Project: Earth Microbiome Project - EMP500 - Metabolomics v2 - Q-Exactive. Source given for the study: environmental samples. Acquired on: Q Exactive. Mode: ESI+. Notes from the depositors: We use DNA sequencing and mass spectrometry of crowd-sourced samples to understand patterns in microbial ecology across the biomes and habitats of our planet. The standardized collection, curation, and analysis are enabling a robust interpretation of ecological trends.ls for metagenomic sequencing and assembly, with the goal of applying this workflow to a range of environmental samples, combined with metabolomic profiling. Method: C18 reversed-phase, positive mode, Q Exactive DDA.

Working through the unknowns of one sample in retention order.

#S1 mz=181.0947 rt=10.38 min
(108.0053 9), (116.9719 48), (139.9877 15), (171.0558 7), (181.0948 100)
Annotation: Best ion formula, uncertain: C7H14N2NaO2+.

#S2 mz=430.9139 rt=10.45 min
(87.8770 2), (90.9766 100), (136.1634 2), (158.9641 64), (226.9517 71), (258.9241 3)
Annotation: Likely salt cluster ion: C6H6O12Na7+. Confidence 0.84.

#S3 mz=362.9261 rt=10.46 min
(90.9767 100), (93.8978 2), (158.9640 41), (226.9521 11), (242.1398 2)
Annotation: Likely salt cluster ion: C5H5O10Na6+. Confidence 0.94.

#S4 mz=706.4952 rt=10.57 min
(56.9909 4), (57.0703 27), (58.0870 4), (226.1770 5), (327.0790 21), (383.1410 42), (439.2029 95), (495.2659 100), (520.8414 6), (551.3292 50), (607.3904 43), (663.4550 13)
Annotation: Low-mass fragments fit 57.0703 C4H9+. Tentative formulas, best first: C44H69NO4P+, score 0.12. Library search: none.

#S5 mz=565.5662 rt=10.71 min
(61.9594 2), (107.8926 3), (116.8920 3), (119.0369 3), (158.8130 3), (167.9920 3), (172.9178 4), (196.1903 3), (262.2808 3), (263.3034 3), (267.1630 3), (281.2948 29) (C18H37N2+), (282.2789 98) (C18H36NO+), (299.3054 15) (C18H39N2O+), (309.3257 24) (C20H41N2+), (310.3103 100) (C20H40NO+), (327.3370 17) (C20H43N2O+), (382.8144 3), (565.5661 6) (precursor)
Annotation: [M+H]+ of C36H72N2O2; probably N-[2-(hexadecanoylamino)ethyl]octadecanamide, CCCCCCCCCCCCCCCCCC(=O)NCCNC(=O)CCCCCCCCCCCCCCC or a near isomer. Likely class: Fatty Acyls. Confidence 0.73.
Ranked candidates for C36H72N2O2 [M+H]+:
  N-[2-(hexadecanoylamino)ethyl]octadecanamide, CCCCCCCCCCCCCCCCCC(=O)NCCNC(=O)CCCCCCCCCCCCCCC (73%)
  other (27%)

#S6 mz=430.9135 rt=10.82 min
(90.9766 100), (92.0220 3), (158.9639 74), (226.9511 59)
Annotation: Likely salt cluster ion: C6H6O12Na7+. Confidence 0.84.

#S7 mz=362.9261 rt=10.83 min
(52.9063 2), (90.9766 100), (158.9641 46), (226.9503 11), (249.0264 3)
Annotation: Likely salt cluster ion: C5H5O10Na6+. Confidence 0.94.

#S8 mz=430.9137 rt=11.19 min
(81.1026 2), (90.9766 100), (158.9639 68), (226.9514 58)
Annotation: Likely salt cluster ion: C6H6O12Na7+. Confidence 0.84.

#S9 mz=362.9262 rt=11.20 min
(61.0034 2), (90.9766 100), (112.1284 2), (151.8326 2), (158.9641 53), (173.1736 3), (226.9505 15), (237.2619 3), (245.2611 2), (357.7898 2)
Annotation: Likely salt cluster ion: C5H5O10Na6+. Confidence 0.94.

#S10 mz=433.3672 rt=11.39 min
(111.1438 6), (123.0804 21) (C8H11O+), (165.2035 6), (179.1430 82) (C12H19O+), (321.8404 6), (433.3669 100) (precursor)
Annotation: Best ion formula, uncertain: C28H49O3+. Confidence 0.81.
Ranked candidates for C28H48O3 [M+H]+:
  CCC(C)(C)CC(C1C=CC(OCC(=O)OC2(CC)CCCCC2)=CC1)C(C)(C)CC (24%)
  other (76%)

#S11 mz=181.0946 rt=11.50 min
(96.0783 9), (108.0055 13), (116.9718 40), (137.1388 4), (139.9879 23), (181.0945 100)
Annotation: Best ion formula, uncertain: C7H14N2NaO2+.

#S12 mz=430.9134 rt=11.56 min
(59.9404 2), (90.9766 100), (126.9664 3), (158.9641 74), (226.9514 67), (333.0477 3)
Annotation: Likely salt cluster ion: C6H6O12Na7+. Confidence 0.84.

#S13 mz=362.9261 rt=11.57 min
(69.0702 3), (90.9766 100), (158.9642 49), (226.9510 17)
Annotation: Likely inorganic or metal-containing ion. Confidence 0.80.

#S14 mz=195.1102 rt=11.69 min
(79.0920 3), (108.0057 15) (C3H3NNaO2+ (C5H13N lost)), (110.0940 19) (C5H13NNa+ (C3H3NO2 lost)), (159.9634 3), (195.1102 100) (precursor)
Annotation: Likely formula C8H16N2O2 ([M+Na]+, ion C8H16N2NaO2+). Likely class: Carboxylic acids and derivatives. Confidence 0.88.

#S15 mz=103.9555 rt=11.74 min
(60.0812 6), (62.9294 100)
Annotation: Likely inorganic or metal-containing ion. A better scan would help confirm this. Confidence 0.78.

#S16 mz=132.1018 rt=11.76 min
(60.0812 34) (C3H10N+ (C3H4O2 lost)), (62.9294 68), (73.0286 100) (C3H5O2+ (C3H9N lost)), (103.9553 5), (121.9660 55), (132.1018 68) (precursor)
Annotation: Likely formula C6H14NO2 ([M]+, ion C6H14NO2+). Likely class: Organonitrogen compounds. Confidence 0.80.
Ranked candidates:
  2-formyloxyethyl(trimethyl)azanium, C[N+](C)(C)CCOC=O as [M]+ (44%)
  Beta-alanine betaine, C[N+](C)(C)CCC(=O)[O-] as [M+H]+ (11%)
  other (45%)
